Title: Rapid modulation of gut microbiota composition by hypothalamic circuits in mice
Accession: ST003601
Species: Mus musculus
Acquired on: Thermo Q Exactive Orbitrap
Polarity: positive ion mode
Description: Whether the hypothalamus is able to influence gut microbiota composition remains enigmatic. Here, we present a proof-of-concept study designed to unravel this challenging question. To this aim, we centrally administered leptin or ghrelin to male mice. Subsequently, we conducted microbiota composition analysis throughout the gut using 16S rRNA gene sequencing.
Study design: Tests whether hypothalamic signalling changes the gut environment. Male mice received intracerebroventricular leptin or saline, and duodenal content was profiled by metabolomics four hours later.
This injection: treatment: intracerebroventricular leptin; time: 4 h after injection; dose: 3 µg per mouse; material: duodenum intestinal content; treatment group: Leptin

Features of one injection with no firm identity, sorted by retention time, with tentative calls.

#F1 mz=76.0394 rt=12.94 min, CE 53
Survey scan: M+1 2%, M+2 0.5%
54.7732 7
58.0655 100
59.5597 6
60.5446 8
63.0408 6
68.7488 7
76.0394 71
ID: Composition C2H6NO2+; not identified further. This scan alone may not settle the call. Some main peaks are unassigned, so the spectrum may be mixed.

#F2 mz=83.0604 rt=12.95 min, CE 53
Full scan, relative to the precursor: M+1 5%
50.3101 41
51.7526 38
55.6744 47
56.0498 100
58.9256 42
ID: Composition C4H7N2+; not identified further. This scan alone may not settle the call. Some main peaks are unassigned, so the spectrum may be mixed.

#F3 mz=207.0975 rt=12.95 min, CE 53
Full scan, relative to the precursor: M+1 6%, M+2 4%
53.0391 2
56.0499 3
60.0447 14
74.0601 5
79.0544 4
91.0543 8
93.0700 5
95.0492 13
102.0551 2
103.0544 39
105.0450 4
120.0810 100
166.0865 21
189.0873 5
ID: Tentative composition C7H15N2O5+. Some main peaks are unassigned, so the spectrum may be mixed.

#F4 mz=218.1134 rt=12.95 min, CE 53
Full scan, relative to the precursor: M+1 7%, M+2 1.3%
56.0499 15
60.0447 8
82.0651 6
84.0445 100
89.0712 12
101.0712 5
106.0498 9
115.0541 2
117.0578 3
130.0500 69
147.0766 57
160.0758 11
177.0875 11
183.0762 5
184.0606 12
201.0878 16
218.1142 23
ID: [M+H]+ of C8H15N3O4; a weak lead is Alanyl-l-glutamine, CC(N)C(=O)NC(CCC(N)=O)C(=O)O or something close to it. Likely class: Carboxylic acids and derivatives. (p = 0.65).
Peak formulas, by exact mass: 218.1142: C8H16N3O4+ (precursor); 201.0878: C8H13N2O4+; 183.0762: C8H11N2O3+; 177.0875: C6H13N2O4+; 147.0766: C5H11N2O3+; 130.0500: C5H8NO3+; 106.0498: C3H8NO3+; 101.0712: C4H9N2O+; 89.0712: C3H9N2O+; 84.0445: C4H6NO+; 82.0651: C5H8N+; 60.0447: C2H6NO+; 56.0499: C3H6N+
Possible structures for C8H15N3O4 [M+H]+ (probability): 65% Alanyl-l-glutamine, CC(N)C(=O)NC(CCC(N)=O)C(=O)O; 35% not listed

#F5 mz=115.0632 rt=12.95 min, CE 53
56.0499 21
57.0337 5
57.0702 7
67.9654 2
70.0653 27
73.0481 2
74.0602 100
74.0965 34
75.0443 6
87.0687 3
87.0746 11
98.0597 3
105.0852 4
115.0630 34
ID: Fragments with one fitting formula: 75.0443 C3H7O2+, 74.0602 C3H8NO+, 70.0653 C4H8N+, 57.0702 C4H9+, 57.0337 C3H5O+, 56.0499 C3H6N+. The spectrum may be mixed.

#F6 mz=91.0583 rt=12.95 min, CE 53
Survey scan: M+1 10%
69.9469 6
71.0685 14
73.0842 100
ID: Composition C3H8NO2+; not identified further. What was isolated is the M+1 isotope of that ion.

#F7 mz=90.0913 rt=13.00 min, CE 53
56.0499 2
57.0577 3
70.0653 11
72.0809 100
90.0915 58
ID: [M+H]+ of C4H11NO, probably Dimethylethanolamine, CN(C)CCO. Likely class: Organonitrogen compounds. (p = 0.77) The spectrum may be mixed.
Peak formulas, by exact mass: 90.0915: C4H12NO+ (precursor); 72.0809: C4H10N+
Possible structures for C4H11NO [M+H]+ (probability): 77% Dimethylethanolamine, CN(C)CCO; 23% not listed

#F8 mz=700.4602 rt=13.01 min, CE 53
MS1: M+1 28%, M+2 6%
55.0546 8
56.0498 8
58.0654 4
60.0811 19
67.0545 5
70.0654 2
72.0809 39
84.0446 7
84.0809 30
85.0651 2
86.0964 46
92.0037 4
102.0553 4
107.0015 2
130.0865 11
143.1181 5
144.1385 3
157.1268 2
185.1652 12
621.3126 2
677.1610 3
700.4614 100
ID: Fragments with one fitting formula: 144.1385 C8H18NO+, 143.1181 C7H15N2O+, 130.0865 C6H12NO2+, 102.0553 C4H8NO2+, 86.0964 C5H12N+, 84.0809 C5H10N+, 84.0446 C4H6NO+, 72.0809 C4H10N+, 67.0545 C5H7+, 60.0811 C3H10N+, 58.0654 C3H8N+, 56.0498 C3H6N+, 55.0546 C4H7+.

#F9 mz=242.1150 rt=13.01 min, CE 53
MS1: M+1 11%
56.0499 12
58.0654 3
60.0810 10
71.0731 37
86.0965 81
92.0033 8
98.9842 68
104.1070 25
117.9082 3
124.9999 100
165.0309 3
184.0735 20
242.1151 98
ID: C8H21NO5P+; most likely C8H21NO5P as [M]+. No structure assigned. (p = 0.72).
Peak formulas, by exact mass: 242.1151: C8H21NO5P+ (precursor); 184.0735: C5H15NO4P+; 124.9999: C2H6O4P+; 104.1070: C5H14NO+; 98.9842: H4O4P+; 86.0965: C5H12N+; 60.0810: C3H10N+; 56.0499: C3H6N+
Possible structures (probability): 30% C[N+](C)(C)CCOP(=O)(O)OCCCO as [M]+; 9% CC(O)COP(=O)([O-])OCC[N+](C)(C)C as [M+H]+ (in silico); 61% not listed

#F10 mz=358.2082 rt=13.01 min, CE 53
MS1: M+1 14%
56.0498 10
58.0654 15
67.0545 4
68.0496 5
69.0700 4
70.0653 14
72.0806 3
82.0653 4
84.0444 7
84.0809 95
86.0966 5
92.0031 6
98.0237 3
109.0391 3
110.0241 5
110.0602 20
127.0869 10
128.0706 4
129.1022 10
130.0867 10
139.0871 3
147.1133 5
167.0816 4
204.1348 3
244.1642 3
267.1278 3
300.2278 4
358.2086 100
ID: Tentative composition C15H28N5O5+. The call may need more than this one scan. (p = 0.75).
Peak formulas, by exact mass: 358.2086: C15H28N5O5+ (precursor); 167.0816: C8H11N2O2+; 147.1133: C6H15N2O2+; 130.0867: C6H12NO2+; 129.1022: C6H13N2O+; 128.0706: C6H10NO2+; 127.0869: C6H11N2O+; 110.0602: C6H8NO+; 110.0241: C5H4NO2+; 86.0966: C5H12N+; 84.0809: C5H10N+; 84.0444: C4H6NO+; 82.0653: C5H8N+; 70.0653: C4H8N+; 69.0700: C5H9+; 68.0496: C4H6N+; 58.0654: C3H8N+; 56.0498: C3H6N+

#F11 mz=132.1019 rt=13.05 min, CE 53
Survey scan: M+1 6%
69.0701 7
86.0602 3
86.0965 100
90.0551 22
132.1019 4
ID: [M+H]+ of C6H13NO2; a weak lead is Leucine, CC(C)CC(N)C(=O)O or something close to it. Likely class: Carboxylic acids and derivatives. (p = 0.55).
Peak formulas, by exact mass: 132.1019: C6H14NO2+ (precursor); 90.0551: C3H8NO2+; 86.0965: C5H12N+; 69.0701: C5H9+
Possible structures for C6H13NO2 [M+H]+ (probability): 55% Leucine, CC(C)CC(N)C(=O)O; 6% Isoleucine, CCC(C)C(N)C(=O)O; 39% not listed

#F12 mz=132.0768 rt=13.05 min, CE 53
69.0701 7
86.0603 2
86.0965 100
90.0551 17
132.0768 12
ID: Composition C4H10N3O2+; not identified further. Some main peaks are unassigned, so the spectrum may be mixed. The spectrum may be mixed.

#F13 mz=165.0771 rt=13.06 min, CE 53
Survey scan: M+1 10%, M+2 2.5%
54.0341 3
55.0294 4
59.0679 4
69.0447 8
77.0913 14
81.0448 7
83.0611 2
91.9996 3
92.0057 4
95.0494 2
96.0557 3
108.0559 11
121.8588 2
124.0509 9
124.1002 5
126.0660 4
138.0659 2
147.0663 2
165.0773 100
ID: Composition C7H9N4O+; not identified further. Likely class: Imidazopyrimidines. (p = 1.00).
Peak formulas, by exact mass: 165.0773: C7H9N4O+ (precursor); 147.0663: C7H7N4+; 138.0659: C6H8N3O+; 126.0660: C5H8N3O+; 124.0509: C5H6N3O+; 108.0559: C5H6N3+; 96.0557: C4H6N3+; 83.0611: C4H7N2+; 81.0448: C4H5N2+; 69.0447: C3H5N2+; 55.0294: C2H3N2+; 54.0341: C3H4N+

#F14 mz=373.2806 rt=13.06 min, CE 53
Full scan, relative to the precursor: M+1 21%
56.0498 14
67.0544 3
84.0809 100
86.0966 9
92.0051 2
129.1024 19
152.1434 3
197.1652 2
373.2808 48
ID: [M+H]+ of C18H36N4O4; a weak lead is Leu-Lys-Leu, CC(C)CC(N)C(=O)NC(CCCCN)C(=O)NC(CC(C)C)C(=O)O or something close to it. Likely class: Polypeptides. (p = 0.52).
Peak formulas, by exact mass: 373.2808: C18H37N4O4+ (precursor); 129.1024: C6H13N2O+; 86.0966: C5H12N+; 84.0809: C5H10N+; 56.0498: C3H6N+

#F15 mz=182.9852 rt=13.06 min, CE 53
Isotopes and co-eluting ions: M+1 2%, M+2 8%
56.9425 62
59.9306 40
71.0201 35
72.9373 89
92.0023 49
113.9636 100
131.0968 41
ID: Likely inorganic or metal-containing ion. (p = 0.80)

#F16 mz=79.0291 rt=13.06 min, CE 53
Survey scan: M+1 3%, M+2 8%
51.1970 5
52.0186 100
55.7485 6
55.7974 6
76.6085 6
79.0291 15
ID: C4H3N2+; most likely C4H2N2 as [M+H]+. No structure assigned. This scan alone may not settle the call. (p = 0.82).
Peak formulas, by exact mass: 79.0291: C4H3N2+ (precursor); 52.0186: C3H2N+
Possible structures for C4H2N2 [M+H]+ (probability): 30% fumaronitrile, N#CC=CC#N; 3% C1=NC1=C1C=N1 (in silico); 67% not listed

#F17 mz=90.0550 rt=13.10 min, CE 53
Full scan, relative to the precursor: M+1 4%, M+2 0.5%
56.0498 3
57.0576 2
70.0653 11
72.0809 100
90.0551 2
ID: Composition C3H8NO2+; not identified further. Possibly formed in the source. Some main peaks are unassigned, so the spectrum may be mixed.

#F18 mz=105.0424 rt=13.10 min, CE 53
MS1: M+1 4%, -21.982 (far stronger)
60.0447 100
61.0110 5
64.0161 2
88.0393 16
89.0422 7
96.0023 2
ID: Tentative composition C4H6N2Na+. Another ion of the same compound would help confirm this. Some main peaks are unassigned, so the spectrum may be mixed.

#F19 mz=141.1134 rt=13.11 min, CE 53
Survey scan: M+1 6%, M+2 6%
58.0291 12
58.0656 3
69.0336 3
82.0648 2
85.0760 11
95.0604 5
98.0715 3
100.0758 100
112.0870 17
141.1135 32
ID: Composition C6H13N4+; not identified further.
